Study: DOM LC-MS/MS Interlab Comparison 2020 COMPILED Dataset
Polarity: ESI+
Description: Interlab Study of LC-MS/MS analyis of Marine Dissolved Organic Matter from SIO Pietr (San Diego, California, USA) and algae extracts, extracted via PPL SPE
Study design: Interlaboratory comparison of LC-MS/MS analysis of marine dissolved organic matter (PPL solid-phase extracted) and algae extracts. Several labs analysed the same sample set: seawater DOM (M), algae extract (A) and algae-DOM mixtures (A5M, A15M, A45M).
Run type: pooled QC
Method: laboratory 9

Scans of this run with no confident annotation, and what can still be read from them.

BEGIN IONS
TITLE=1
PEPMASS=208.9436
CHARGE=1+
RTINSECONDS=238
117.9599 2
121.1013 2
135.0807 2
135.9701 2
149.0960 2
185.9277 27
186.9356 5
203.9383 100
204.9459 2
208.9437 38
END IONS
Likely inorganic or metal-containing ion. Estimated probability 0.80.

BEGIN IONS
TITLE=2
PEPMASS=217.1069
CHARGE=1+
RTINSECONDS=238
98.0604 54
111.0443 56 C6H7O2+ (loss of C4H10O3)
115.9796 15
129.0549 20 C6H9O3+ (loss of C4H8O2)
152.9385 16
155.0702 95 C8H11O3+ (loss of C2H6O2)
173.0133 52
173.0808 93 C8H13O4+ (loss of C2H4O)
186.9925 22
217.1067 100 C10H17O5+ precursor
END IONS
Likely formula C10H16O5 ([M+H]+, ion C10H17O5+). Estimated probability 0.75.

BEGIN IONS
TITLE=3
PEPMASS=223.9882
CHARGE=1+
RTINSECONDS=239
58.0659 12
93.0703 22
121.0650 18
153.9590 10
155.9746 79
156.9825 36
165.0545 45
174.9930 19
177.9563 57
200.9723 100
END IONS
Likely inorganic or metal-containing ion. A better scan would help confirm this. Estimated probability 0.78.

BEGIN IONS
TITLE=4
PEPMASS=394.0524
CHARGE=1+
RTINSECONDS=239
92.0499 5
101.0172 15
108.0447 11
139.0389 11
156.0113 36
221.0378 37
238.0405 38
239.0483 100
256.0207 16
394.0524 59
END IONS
Candidate ion formulas, none certain: C16H16N3O5S2+ 0.88. If right, neutral C16H15N3O5S2, [M+H]+. Under C16H16N3O5S2+: fragment formulas: 256.0207 C9H10N3O2S2+, 239.0483 C10H11N2O3S+, 221.0378 C10H9N2O2S+, 156.0113 C6H6NO2S+, 139.0389 C7H7O3+, 108.0447 C6H6NO+, 101.0172 C3H5N2S+, 92.0499 C6H6N+. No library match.

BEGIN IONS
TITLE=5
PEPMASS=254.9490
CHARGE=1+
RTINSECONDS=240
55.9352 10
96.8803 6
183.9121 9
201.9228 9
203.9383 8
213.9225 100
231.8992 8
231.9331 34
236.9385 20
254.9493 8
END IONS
Likely inorganic or metal-containing ion. Estimated probability 0.80.

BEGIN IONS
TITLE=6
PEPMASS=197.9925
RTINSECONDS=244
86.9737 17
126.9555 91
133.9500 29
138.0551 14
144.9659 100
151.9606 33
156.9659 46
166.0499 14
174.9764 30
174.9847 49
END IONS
Likely inorganic or metal-containing ion. Estimated probability 0.80.

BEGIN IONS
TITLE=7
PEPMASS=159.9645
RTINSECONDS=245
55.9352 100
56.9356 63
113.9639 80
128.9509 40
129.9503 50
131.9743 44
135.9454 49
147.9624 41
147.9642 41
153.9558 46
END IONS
Likely inorganic or metal-containing ion. Estimated probability 0.80.

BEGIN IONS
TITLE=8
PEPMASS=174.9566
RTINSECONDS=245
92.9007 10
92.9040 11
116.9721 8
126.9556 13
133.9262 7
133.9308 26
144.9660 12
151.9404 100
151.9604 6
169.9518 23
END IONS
Likely inorganic or metal-containing ion. Estimated probability 0.80.

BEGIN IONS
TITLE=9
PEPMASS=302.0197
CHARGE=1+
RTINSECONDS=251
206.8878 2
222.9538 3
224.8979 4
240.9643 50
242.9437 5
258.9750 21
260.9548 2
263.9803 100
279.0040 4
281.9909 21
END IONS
Likely inorganic or metal-containing ion. Estimated probability 0.80.

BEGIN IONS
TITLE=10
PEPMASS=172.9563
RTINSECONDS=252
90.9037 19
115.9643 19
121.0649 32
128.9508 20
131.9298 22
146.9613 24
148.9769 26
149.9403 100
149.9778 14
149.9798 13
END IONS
Likely inorganic or metal-containing ion. Estimated probability 0.80.

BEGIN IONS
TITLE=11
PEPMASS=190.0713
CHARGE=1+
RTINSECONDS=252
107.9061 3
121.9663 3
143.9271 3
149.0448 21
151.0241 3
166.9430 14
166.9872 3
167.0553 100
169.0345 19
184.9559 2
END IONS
Likely siloxane background ion. Estimated probability 0.95.

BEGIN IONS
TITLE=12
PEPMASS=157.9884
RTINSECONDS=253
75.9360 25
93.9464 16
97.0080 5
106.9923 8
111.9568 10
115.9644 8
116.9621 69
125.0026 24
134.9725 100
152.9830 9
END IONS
Likely inorganic or metal-containing ion. Estimated probability 0.80.

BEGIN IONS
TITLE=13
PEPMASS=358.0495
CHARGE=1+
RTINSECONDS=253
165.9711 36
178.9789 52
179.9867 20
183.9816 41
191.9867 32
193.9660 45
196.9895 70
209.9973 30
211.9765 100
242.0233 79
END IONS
Reads as iron adduct ion (FeC17H18O5+). Estimated probability 0.91.

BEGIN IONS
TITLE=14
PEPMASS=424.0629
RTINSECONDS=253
101.0172 25 C3H5N2S+
108.0446 19 C6H6NO+
156.0112 100 C6H6NO2S+
169.0494 49 C8H9O4+
211.9765 16
237.0325 24 C10H9N2O3S+ (loss of C7H9NO3S)
247.9705 18
256.0205 64 C9H10N3O2S2+ (loss of C8H8O4)
269.0589 64 C11H13N2O4S+ (loss of C6H5NO2S)
424.0629 78 C17H18N3O6S2+ precursor
END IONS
Likely formula C17H17N3O6S2 ([M+H]+, ion C17H18N3O6S2+). Likely class: Benzene and substituted derivatives. Estimated probability 0.86.

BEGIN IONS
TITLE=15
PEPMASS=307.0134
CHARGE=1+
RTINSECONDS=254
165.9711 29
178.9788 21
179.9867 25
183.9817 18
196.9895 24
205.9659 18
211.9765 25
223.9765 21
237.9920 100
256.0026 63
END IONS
Likely inorganic or metal-containing ion. Estimated probability 0.80.

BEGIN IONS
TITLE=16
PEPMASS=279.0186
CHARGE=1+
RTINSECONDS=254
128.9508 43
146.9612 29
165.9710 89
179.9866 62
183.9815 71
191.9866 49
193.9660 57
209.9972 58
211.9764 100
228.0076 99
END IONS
Likely inorganic or metal-containing ion. Estimated probability 0.80.

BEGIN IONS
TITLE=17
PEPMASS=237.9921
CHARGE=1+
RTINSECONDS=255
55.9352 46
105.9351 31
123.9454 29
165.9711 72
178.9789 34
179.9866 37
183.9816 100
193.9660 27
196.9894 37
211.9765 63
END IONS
Likely inorganic or metal-containing ion. Estimated probability 0.80.

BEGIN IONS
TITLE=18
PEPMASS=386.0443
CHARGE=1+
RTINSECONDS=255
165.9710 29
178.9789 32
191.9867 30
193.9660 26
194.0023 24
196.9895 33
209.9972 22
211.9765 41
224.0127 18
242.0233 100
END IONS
Reads as iron adduct ion (FeC18H18O6+). Estimated probability 0.75.

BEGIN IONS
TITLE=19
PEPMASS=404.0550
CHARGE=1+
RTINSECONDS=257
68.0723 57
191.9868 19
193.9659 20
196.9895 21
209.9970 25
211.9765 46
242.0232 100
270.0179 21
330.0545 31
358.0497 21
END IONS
Precursor loses CH2O2 to 358.0497, C2H2O3 to 330.0545. No formula scored well. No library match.

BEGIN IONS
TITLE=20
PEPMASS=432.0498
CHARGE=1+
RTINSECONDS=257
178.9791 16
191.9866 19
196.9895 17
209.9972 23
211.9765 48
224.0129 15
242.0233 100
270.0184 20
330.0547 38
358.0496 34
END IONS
Precursor loses C2H2O3 to 358.0496. Candidate ion formulas, none certain: C18H14N3O8S+ 0.24. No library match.

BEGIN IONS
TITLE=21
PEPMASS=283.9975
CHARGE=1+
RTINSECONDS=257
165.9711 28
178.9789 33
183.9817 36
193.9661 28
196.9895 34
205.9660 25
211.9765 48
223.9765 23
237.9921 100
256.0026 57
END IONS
Likely inorganic or metal-containing ion. Estimated probability 0.80.

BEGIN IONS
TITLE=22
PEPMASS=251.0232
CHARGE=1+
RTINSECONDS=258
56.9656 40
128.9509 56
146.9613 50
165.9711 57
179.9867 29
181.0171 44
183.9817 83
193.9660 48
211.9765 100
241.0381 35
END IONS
Likely inorganic or metal-containing ion. Estimated probability 0.65.

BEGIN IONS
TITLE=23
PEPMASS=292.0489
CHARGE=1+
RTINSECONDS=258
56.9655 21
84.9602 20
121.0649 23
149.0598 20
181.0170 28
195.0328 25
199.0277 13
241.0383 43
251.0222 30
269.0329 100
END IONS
Reads as calcium adduct ion (CaC12H14NO5+). Estimated probability 0.72.

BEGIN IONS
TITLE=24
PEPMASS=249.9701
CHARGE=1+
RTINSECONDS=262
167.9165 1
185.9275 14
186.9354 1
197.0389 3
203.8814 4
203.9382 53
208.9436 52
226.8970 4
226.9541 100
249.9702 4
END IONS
Likely inorganic or metal-containing ion. Estimated probability 0.80.

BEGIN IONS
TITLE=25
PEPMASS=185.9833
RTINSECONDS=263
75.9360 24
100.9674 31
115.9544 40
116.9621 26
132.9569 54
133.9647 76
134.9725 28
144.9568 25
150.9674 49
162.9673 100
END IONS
Likely inorganic or metal-containing ion. Estimated probability 0.80.

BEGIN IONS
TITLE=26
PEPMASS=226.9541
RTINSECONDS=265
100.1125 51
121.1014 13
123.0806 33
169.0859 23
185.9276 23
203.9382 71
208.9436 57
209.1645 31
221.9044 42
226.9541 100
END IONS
Precursor loses H2O to 208.9436. No formula scored well. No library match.

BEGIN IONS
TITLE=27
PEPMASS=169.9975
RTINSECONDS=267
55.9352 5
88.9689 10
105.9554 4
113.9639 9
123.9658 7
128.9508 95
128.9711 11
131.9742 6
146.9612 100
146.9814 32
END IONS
Likely inorganic or metal-containing ion. Estimated probability 0.80.

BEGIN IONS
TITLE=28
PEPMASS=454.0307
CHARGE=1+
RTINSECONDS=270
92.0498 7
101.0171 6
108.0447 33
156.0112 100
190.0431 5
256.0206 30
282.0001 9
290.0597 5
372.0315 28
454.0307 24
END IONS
No formula scored well. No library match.

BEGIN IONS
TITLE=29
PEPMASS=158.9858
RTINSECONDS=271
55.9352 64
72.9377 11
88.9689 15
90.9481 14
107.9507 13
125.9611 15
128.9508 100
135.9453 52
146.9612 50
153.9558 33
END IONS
Likely inorganic or metal-containing ion. Estimated probability 0.80.

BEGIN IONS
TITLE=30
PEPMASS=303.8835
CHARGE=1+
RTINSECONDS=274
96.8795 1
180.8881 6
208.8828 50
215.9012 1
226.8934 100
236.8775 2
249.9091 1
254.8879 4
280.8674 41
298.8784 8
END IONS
Likely inorganic or metal-containing ion. Estimated probability 0.80.

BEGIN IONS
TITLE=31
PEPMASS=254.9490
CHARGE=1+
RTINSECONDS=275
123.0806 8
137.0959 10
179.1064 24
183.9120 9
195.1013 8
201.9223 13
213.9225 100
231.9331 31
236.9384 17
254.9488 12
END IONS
Likely inorganic or metal-containing ion. A better scan would help confirm this. Estimated probability 0.78.

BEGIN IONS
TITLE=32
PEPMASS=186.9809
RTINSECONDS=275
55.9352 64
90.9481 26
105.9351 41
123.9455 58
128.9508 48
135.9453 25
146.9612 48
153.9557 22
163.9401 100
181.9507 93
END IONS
Likely inorganic or metal-containing ion. Estimated probability 0.80.

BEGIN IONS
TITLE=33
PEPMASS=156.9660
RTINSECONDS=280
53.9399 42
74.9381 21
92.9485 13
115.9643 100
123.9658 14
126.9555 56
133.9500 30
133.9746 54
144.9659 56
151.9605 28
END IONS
Likely inorganic or metal-containing ion. Estimated probability 0.80.

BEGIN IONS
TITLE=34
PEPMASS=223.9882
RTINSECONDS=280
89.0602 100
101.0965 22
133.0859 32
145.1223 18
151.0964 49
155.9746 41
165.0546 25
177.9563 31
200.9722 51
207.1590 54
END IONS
Likely inorganic or metal-containing ion. A better scan would help confirm this. Estimated probability 0.78.
